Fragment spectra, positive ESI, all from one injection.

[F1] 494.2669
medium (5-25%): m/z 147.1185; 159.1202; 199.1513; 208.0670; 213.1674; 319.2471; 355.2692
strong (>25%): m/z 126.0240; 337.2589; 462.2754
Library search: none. No confident formula. Observed at 4.4 min.

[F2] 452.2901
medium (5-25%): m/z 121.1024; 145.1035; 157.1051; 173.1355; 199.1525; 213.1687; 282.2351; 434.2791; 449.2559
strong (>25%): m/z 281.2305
Ion C25H42NO4S+, likely [M+H]+ of C25H41NO4S; structure open. This scan alone may not settle the call. (p = 0.72). Observed at 5.3 min.
Peaks:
- 434.2791 C25H40NO3S+ (loss of H2O)
- 213.1687 C13H25S+
- 199.1525 C12H23S+
- 173.1355 C10H21S+
- 157.1051 C9H17S+
- 121.1024 C9H13+

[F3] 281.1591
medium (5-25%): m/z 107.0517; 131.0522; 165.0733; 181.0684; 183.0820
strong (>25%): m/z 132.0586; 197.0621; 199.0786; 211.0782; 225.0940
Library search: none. Tentative formulas, best first: C16H25O2S+ 0.12. Observed at 5.1 min.

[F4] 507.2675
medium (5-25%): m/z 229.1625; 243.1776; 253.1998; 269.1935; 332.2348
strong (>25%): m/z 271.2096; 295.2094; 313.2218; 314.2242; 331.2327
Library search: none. No confident formula. Losses from the precursor: C6H8O6 to 331.2327. Observed at 4.4 min.

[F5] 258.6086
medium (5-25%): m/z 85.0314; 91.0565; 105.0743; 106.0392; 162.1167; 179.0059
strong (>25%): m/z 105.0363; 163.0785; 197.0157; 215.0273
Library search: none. No confident formula. Observed at 4.7 min.

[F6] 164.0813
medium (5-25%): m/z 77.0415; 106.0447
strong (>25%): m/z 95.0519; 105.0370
Best ion formula, uncertain: C10H11O2+. The selected precursor is its M+1 isotope peak. Observed at 4.5 min.

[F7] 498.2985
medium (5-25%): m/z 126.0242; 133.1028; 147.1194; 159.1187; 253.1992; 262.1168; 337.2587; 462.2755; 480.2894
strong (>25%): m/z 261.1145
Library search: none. Tentative formulas, best first: C25H44N3O5S+ 0.10. Losses from the precursor: H2O to 480.2894, 2 H2O to 462.2755. Observed at 4.5 min.

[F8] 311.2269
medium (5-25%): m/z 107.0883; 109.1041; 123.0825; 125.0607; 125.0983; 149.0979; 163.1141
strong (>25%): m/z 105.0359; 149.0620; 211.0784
Best ion formula, uncertain: C18H31O4+. (p = 0.72). Observed at 4.4 min.
Peaks:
- 163.1141 C11H15O+
- 149.0979 C10H13O+
- 149.0620 C9H9O2+
- 125.0983 C8H13O+
- 125.0607 C7H9O2+
- 123.0825 C8H11O+

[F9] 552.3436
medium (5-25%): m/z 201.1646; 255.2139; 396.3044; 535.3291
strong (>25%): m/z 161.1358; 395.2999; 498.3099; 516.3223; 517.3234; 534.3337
Best ion formula, uncertain: C30H50NO6S+. Likely class: Steroids and steroid derivatives. (p = 0.87). Observed at 5.3 min.
Peaks:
- 516.3223 C30H46NO4S+ (loss of 2 H2O)
- 498.3099 C30H44NO3S+ (loss of 3 H2O)
- 201.1646 C15H21+
- 161.1358 C9H21S+

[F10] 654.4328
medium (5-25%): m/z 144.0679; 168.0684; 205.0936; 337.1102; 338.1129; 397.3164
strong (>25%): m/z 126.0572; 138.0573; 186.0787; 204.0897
Ion C35H60NO10+, likely [M+H]+ of C35H59NO10; structure open. (p = 0.72). Observed at 5.1 min.
Peaks:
- 397.3164 C27H41O2+
- 337.1102 C20H17O5+
- 204.0897 C8H14NO5+
- 186.0787 C8H12NO4+
- 144.0679 C6H10NO3+
- 138.0573 C7H8NO2+
- 126.0572 C6H8NO2+

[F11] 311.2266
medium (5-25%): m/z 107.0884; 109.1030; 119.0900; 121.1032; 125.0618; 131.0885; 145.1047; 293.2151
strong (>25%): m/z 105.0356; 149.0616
Best ion formula, uncertain: C18H31O4+. This scan alone may not settle the call. (p = 0.84). Observed at 5.0 min.
Peaks:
- 293.2151 C18H29O3+ (loss of H2O)
- 149.0616 C9H9O2+
- 125.0618 C7H9O2+
- 121.1032 C9H13+
- 109.1030 C8H13+
- 105.0356 C7H5O+

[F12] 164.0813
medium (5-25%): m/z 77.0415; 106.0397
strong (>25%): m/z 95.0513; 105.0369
Best ion formula, uncertain: C10H11O2+. The selected precursor is its M+1 isotope peak. Observed at 4.4 min.

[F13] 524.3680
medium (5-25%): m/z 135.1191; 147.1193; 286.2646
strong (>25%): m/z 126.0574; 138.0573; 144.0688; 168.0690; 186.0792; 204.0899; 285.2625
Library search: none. No confident formula. Fragments with one fitting formula: 135.1191 C10H15+. Observed at 4.9 min.

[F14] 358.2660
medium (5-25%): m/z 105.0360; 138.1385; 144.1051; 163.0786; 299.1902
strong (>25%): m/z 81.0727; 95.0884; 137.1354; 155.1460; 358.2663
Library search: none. No confident formula. Losses from the precursor: C3H9N to 299.1902. Observed at 4.7 min.

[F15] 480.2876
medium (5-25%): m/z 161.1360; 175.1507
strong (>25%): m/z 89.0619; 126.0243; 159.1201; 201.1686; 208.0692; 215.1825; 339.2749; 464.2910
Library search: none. No confident formula. Fragments with one fitting formula: 89.0619 C4H9O2+. Commonly read as 89.0619 (polyethylene glycol unit), though other structures fit. Observed at 4.3 min.

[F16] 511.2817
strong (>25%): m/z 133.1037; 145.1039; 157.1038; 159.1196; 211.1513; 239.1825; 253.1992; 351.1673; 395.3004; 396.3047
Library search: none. No confident formula. Observed at 4.5 min.

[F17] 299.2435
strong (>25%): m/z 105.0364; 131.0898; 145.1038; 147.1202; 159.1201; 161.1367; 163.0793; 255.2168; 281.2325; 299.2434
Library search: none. No confident formula. Losses from the precursor: H2O to 281.2325. Observed at 4.6 min.

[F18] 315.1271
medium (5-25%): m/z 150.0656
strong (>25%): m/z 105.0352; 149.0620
Likely Diethylene glycol dibenzoate, O=C(OCCOCCOC(=O)c1ccccc1)c1ccccc1 or a close isomer (C18H18O5, [M+H]+). (p = 0.89). Observed at 5.2 min.
Peaks:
- 149.0620 C9H9O2+
- 105.0352 C7H5O+
Possible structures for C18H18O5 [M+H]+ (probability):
- Diethylene glycol dibenzoate, O=C(OCCOCCOC(=O)c1ccccc1)c1ccccc1 (0.48)
- not listed (0.52)

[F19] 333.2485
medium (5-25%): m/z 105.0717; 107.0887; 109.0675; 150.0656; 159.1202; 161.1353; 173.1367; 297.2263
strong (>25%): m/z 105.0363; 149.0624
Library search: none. Tentative formulas, best first: C18H37O3S+ 0.10. Observed at 4.3 min.

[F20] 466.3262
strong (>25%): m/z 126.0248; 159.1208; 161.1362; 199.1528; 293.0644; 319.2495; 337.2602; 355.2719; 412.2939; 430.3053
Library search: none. No confident formula. Losses from the precursor: 2 H2O to 430.3053, 3 H2O to 412.2939. Observed at 4.6 min.

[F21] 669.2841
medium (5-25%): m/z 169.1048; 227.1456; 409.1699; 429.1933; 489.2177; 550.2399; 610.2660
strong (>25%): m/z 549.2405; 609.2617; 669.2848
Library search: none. No confident formula. Losses from the precursor: C2H4O2 to 609.2617, C6H12O6 to 489.2177. Observed at 5.3 min.

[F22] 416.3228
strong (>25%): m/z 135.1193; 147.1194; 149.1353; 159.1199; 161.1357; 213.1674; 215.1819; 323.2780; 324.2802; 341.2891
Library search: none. No confident formula. Losses from the precursor: C2H5NO2 to 341.2891. Observed at 5.1 min.

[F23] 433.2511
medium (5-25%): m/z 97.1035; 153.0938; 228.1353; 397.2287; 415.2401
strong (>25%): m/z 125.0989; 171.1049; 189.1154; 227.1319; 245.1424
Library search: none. No confident formula. Losses from the precursor: H2O to 415.2401, 2 H2O to 397.2287. Observed at 4.9 min.

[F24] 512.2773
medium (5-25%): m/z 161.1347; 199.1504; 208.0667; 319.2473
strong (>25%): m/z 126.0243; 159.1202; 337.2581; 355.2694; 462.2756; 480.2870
Best ion formula, uncertain: C28H38N3O6+. This ion alone may not settle the call. Observed at 4.2 min.

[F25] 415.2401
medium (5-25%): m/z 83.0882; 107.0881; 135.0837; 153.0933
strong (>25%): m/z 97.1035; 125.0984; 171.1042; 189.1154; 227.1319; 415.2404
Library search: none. No confident formula. Fragments with one fitting formula: 125.0984 C8H13O+, 97.1035 C7H13+. Observed at 4.9 min.

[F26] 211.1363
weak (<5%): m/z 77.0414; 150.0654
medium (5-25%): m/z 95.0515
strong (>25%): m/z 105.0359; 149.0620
The ion is C12H19O3+. This scan alone may not settle the call. Some main peaks are unassigned, so the spectrum may be mixed. Observed at 5.0 min.

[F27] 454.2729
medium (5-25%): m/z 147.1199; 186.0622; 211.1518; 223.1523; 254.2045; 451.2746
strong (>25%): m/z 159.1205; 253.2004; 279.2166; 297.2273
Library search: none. Tentative formulas, best first: C23H40N3O4S+ 0.15. Observed at 4.6 min.

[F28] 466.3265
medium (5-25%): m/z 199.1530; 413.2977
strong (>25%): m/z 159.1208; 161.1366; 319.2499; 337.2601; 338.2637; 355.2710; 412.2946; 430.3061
Best ion formula, uncertain: C23H49NO6P+. The call may need more than this one scan. Observed at 4.6 min.

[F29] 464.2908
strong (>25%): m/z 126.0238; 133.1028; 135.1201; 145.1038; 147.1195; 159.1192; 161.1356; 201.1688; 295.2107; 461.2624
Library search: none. No confident formula. Observed at 5.0 min.

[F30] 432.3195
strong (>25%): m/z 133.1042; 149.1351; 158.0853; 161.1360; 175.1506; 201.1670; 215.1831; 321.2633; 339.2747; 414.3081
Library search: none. No confident formula. Losses from the precursor: H2O to 414.3081. Observed at 4.7 min.

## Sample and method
Species: Homo sapiens
Mass spectrometer: maXis
Study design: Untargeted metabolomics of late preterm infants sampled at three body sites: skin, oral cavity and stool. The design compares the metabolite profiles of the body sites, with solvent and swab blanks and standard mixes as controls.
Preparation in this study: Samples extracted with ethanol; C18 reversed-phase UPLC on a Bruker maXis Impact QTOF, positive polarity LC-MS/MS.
Material: feces
Clinical group: healthy late preterm infant
Method: C18 RP-UPLC maXis Impact positive mode
MassIVE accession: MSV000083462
